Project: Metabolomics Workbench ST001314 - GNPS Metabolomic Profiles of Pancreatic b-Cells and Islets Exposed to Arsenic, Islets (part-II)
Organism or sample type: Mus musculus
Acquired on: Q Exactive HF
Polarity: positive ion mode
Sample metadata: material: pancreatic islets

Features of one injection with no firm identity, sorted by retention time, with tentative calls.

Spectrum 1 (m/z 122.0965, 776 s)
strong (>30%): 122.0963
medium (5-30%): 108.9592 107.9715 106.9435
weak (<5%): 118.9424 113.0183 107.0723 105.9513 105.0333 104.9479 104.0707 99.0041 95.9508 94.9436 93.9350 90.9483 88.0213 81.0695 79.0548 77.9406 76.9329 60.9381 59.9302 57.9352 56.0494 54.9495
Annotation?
Best ion formula, uncertain: C8H12N+. The call may need more than this one scan.

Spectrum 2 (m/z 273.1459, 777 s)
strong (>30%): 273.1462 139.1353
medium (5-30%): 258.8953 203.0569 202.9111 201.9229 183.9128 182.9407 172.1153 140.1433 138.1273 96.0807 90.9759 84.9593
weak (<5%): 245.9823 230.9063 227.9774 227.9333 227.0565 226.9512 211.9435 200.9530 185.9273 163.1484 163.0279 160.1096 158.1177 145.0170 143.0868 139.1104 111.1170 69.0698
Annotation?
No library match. Formula: undetermined.

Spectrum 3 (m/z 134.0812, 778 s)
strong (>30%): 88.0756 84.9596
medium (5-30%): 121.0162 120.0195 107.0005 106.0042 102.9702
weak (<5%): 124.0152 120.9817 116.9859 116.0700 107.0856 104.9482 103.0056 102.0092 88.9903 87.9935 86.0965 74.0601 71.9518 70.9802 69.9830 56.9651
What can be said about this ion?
Best ion formula, uncertain: C5H12NO3+. Another ion of the same compound would help confirm this. Some main peaks are unassigned, so the spectrum may be mixed.

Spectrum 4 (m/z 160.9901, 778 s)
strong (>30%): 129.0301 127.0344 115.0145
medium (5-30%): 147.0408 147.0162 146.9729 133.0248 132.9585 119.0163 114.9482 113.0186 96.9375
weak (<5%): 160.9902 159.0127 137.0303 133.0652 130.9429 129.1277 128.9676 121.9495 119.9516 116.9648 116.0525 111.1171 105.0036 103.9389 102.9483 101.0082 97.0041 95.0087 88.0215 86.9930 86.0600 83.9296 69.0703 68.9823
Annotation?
Probably not a sample metabolite as such: magnesium adduct ion, MgC7H5OS+.

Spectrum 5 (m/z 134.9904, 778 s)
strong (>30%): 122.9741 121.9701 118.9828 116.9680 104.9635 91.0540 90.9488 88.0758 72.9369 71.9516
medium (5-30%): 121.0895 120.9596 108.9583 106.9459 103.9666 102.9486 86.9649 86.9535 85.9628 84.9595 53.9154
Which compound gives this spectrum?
Reads as inorganic or metal-containing ion.

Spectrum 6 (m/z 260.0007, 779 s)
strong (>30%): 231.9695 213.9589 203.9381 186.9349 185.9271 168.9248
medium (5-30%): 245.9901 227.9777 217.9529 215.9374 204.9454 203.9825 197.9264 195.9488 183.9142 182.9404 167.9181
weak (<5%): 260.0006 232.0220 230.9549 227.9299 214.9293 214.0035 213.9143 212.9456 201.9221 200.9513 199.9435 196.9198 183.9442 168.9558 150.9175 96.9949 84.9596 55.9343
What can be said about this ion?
Reads as inorganic or metal-containing ion.

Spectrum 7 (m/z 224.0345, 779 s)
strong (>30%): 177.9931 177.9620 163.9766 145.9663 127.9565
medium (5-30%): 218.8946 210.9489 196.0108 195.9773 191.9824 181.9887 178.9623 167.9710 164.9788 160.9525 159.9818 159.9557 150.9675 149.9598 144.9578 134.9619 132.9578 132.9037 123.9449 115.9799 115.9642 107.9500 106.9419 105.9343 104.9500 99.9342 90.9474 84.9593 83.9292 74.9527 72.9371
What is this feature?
Reads as inorganic or metal-containing ion.

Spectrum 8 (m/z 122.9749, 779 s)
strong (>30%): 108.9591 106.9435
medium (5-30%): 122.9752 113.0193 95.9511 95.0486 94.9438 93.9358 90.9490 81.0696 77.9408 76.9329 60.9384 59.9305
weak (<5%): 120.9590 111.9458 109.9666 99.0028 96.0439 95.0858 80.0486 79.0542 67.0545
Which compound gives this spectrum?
Reads as inorganic or metal-containing ion.

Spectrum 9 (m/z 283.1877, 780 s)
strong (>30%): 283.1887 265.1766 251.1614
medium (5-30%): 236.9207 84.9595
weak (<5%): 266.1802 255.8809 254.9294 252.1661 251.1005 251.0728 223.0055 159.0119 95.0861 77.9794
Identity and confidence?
Ion C14H28NaO4+, likely [M+Na]+ of C14H28O4; structure open.
Assigned peaks: 283.1887: C14H28NaO4+ (precursor) | 265.1766: C14H26NaO3+ (loss of H2O) | 251.1614: C13H24NaO3+ (loss of CH4O)

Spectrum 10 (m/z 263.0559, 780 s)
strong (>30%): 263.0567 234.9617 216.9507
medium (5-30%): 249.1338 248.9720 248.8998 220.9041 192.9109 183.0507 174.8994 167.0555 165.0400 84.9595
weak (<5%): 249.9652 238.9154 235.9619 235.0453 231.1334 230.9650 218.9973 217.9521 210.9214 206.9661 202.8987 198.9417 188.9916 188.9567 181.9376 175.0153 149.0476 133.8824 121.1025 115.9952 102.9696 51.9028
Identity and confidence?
Reads as inorganic or metal-containing ion.

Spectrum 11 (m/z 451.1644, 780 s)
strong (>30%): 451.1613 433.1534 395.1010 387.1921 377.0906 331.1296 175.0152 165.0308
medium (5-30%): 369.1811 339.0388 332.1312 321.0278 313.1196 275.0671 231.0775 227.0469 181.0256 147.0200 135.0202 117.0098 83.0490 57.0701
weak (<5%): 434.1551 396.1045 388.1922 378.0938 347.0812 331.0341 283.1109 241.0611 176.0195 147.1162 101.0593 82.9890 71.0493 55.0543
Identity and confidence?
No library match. Candidate ion formulas, none certain: C19H33O8P2+ (score 0.84, explains 97%); C24H29NaO5P+ (score 0.10, explains 100%). Top candidate: [M+H]+ of C19H32O8P2. If C19H33O8P2+: fragments: 433.1534 C19H31O7P2+, 395.1010 C15H25O8P2+, 377.0906 C15H23O7P2+, 369.1811 C19H30O5P+, 339.0388 C11H17O8P2+, 321.0278 C11H15O7P2+, 313.1196 C15H22O5P+, 231.0775 C10H16O4P+, 227.0469 C10H12O4P+, 181.0256 C5H10O5P+, 175.0152 C6H8O4P+, 165.0308 C5H10O4P+, 147.0200 C5H8O3P+, 135.0202 C4H8O3P+, 83.0490 C5H7O+, 57.0701 C4H9+. Mass differences fit H2O to 433.1534, C4H8 to 395.1010.

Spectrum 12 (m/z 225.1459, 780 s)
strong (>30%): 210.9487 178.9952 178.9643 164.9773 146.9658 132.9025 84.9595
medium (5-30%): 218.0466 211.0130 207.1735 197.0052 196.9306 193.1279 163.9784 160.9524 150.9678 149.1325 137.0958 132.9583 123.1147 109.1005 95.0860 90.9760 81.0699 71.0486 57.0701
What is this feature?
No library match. Formula: undetermined.

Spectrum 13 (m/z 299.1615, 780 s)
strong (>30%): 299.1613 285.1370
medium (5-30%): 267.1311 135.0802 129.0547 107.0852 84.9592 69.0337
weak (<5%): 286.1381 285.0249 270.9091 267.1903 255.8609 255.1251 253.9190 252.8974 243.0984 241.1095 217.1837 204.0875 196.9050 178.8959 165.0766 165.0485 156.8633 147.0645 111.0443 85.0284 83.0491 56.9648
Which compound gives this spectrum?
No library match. Formula: undetermined.

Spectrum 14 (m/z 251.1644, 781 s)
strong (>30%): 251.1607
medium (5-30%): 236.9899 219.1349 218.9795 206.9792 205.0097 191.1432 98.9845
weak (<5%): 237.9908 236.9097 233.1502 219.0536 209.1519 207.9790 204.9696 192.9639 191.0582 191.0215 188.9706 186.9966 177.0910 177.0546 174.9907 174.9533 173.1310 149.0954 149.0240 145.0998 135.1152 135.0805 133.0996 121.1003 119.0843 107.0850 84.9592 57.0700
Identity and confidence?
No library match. Formula: undetermined. Mass differences fit C2H4O2 to 191.1432.

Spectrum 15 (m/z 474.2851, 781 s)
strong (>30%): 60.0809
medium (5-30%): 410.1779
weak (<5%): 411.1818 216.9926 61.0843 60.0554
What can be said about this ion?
Best ion formula, uncertain: C27H40NO6+. A better scan would help confirm this.
Assigned peaks: 60.0809: C3H10N+
